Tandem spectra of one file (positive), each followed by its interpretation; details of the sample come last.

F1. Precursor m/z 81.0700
41.039:100[C3H5+ loss of C3H4] 46.969:4 53.039:58[C4H5+ loss of C2H4] 55.054:4 62.963:30 65.038:5[C5H5+ loss of CH4] 66.047:14 77.038:37 79.054:44 81.069:41[precursor]
-> Best ion formula, uncertain: C6H9+.

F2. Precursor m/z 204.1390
57.068:1 79.054:1[C6H7+] 92.053:1 106.073:1 117.068:1 118.086:1 120.085:1 132.082:1 133.083:1 134.104:1 146.074:1 149.080:1 162.091:1[C10H12NO+ loss of C3H6] 173.081:1 174.090:4[C11H12NO+ loss of C2H6] 186.099:1 188.106:12[C12H14NO+ loss of CH4] 189.115:24[C12H15NO+•] 204.138:100[precursor]
-> Best ion formula, uncertain: C13H18NO+. The call may need more than this one scan.

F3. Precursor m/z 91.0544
41.039:11[C3H5+ loss of C4H2] 49.987:8 62.963:5 62.983:8 65.039:100[C5H5+ loss of C2H2] 72.936:3 74.935:4 91.054:49[precursor]
-> Best ion formula, uncertain: C7H7+. The call may need more than this one scan.

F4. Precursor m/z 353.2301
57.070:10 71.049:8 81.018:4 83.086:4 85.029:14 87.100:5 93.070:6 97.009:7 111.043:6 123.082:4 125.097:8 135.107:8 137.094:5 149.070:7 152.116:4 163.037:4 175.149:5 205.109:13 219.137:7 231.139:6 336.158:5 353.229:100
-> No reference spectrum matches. No formula scored well. Small ions: 93.070 C7H9+, 85.029 C4H5O2+, 83.086 C6H11+, 71.049 C4H7O+, 57.070 C4H9+.

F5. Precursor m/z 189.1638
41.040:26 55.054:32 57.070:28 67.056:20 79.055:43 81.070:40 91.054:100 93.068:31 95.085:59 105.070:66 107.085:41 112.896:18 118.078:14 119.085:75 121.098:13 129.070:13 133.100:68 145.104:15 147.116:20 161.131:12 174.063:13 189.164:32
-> Possibly a dimer of the ion at 95.085. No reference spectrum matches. No formula scored well. Precursor loses C2H4 to 161.131, C3H6 to 147.116, C4H8 to 133.100. Small ions: 119.085 C9H11+, 107.085 C8H11+, 105.070 C8H9+, 95.085 C7H11+, 91.054 C7H7+, 81.070 C6H9+, 79.055 C6H7+, 57.070 C4H9+, 55.054 C4H7+.

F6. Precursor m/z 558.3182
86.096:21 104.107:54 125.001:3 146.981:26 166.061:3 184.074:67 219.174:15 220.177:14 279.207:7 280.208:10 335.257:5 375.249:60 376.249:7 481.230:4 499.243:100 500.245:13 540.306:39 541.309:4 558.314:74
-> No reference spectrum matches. No formula scored well. Precursor loses H2O to 540.306, C3H9N to 499.243. Small ions: 104.107 C5H14NO+, 86.096 C5H12N+.

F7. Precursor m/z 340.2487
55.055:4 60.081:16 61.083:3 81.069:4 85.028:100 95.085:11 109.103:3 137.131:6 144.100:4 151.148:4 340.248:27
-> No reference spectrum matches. Formula candidates: C19H34NO4+ 0.81. Assuming C19H34NO4+: peaks explained: 151.148 C11H19+, 95.085 C7H11+, 85.028 C4H5O2+, 81.069 C6H9+, 60.081 C3H10N+, 55.055 C4H7+.

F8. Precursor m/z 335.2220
43.018:31[C2H3O+] 55.054:30[C4H7+] 67.054:18[C5H7+] 69.071:13[C5H9+] 81.070:28[C6H9+] 83.049:11[C5H7O+] 83.087:16 93.070:12[C7H9+] 95.085:51[C7H11+] 107.084:13[C8H11+] 109.064:22 109.100:43[C8H13+] 111.081:13[C7H11O+] 119.086:12[C9H11+] 133.100:19[C10H13+] 135.081:14[C9H11O+] 137.096:23[C9H13O+] 147.115:11 163.108:11 191.144:100 217.121:11[C14H17O2+] 335.221:70[precursor]
-> Composition C20H31O4+; not identified further.

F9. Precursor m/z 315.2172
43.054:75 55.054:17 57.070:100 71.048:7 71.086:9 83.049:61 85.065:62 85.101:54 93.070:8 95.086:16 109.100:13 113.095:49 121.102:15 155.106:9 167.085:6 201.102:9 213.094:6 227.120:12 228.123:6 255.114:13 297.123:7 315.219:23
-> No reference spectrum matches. Formula candidates: C17H31O5+ 0.79. The first would be C17H30O5 as [M+H]+. Assuming C17H31O5+: peaks explained: 167.085 C13H11+, 155.106 C9H15O2+, 121.102 C9H13+, 113.095 C7H13O+, 95.086 C7H11+, 93.070 C7H9+, 85.101 C6H13+, 85.065 C5H9O+, 83.049 C5H7O+, 71.086 C5H11+, 71.048 C4H7O+, 57.070 C4H9+, 55.054 C4H7+, 43.054 C3H7+.

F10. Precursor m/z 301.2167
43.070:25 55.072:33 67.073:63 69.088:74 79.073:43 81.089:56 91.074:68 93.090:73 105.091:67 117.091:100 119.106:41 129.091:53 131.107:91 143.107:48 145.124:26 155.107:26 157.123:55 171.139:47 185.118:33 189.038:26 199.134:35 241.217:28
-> Best ion formula, uncertain: C20H29O2+. Some main peaks are unassigned, so the spectrum may be mixed.

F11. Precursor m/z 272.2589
57.069:3 71.085:9[C5H11+] 86.060:19[C4H8NO+] 89.033:3 100.075:15[C5H10NO+] 109.065:3 118.086:5[C5H12NO2+] 135.084:3 145.064:3 156.146:4 164.874:20 168.867:6 240.883:4 254.248:100[C16H32NO+ loss of H2O] 272.259:15[precursor]
-> C16H34NO2+; most likely C16H33NO2 as [M+H]+. No structure assigned.
Chance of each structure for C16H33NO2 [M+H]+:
- 0.11 CCCCCCCCCCCCN1CCOC(O)C1 (in silico)
- 0.89 not listed

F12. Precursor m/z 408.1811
45.034:28[C2H5O+] 91.053:9 103.039:39[C4H7O3+] 121.064:22[C8H9O+] 130.063:6 155.072:9 246.127:8[C18H16N+] 258.128:11[C19H16N+] 270.122:10 288.139:29[C20H18NO+] 306.149:23[C20H20NO2+] 312.139:8[C22H18NO+ loss of C2H8O4] 318.150:52 330.149:36[C22H20NO2+ loss of C2H6O3] 344.163:26[C23H22NO2+ loss of CH2O2 + H2O] 346.139:7 348.158:100[C22H22NO3+ loss of C2H4O2] 349.160:16 367.060:7 372.159:15[C24H22NO3+ loss of 2 H2O] 390.168:8[C24H24NO4+ loss of H2O] 408.180:34[precursor]
-> Best ion formula, uncertain: C24H26NO5+.

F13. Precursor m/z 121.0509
43.029:2 44.992:2 52.018:4[C3H2N+ loss of C2H3N3] 60.986:2 65.039:2 67.029:19[C3H3N2+ loss of C2H2N2] 77.038:2 91.053:2 94.040:55[C4H4N3+ loss of HCN] 103.053:2 121.051:100[precursor]
-> Likely Purine, c1ncc2nc[nH]c2n1 (C5H4N4, [M+H]+).
Chance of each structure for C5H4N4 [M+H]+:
- 0.85 Purine, c1ncc2nc[nH]c2n1
- 0.15 not listed

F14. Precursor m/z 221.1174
43.055:29[C3H7+] 55.018:9[C3H3O+] 55.054:20[C4H7+] 57.070:26[C4H9+] 71.049:26[C4H7O+] 91.052:4 105.070:15[C8H9+] 107.048:6 121.064:4[C8H9O+] 133.101:22[C10H13+ loss of C3H4O3] 135.045:5[C8H7O2+ loss of C5H10O] 137.060:34[C8H9O2+ loss of C5H8O] 137.094:6 147.043:5[C9H7O2+ loss of C4H10O] 147.080:6[C10H11O+ loss of C3H6O2] 151.076:7[C9H11O2+ loss of C4H6O] 161.096:100[C11H13O+ loss of C2H4O2] 165.054:54[C9H9O3+ loss of C4H8] 175.111:10[C12H15O+ loss of CH2O2] 179.106:77[C11H15O2+ loss of C2H2O] 203.105:4 221.116:13[precursor]
-> Best ion formula, uncertain: C13H17O3+. The call may need more than this one scan.

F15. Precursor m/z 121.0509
52.018:5[C3H2N+ loss of C2H3N3] 65.039:2 67.029:24[C3H3N2+ loss of C2H2N2] 77.038:4 79.054:2 91.053:2 94.040:56[C4H4N3+ loss of HCN] 103.055:2 121.051:100[precursor]
-> Likely Purine, c1ncc2nc[nH]c2n1 (C5H4N4, [M+H]+).
Chance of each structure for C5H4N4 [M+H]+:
- 0.85 Purine, c1ncc2nc[nH]c2n1
- 0.15 not listed

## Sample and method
Source: Homo sapiens
Mass spectrometer: 6545 Q-TOF LC/MS
Sample: dose: 10 uL injection
Title: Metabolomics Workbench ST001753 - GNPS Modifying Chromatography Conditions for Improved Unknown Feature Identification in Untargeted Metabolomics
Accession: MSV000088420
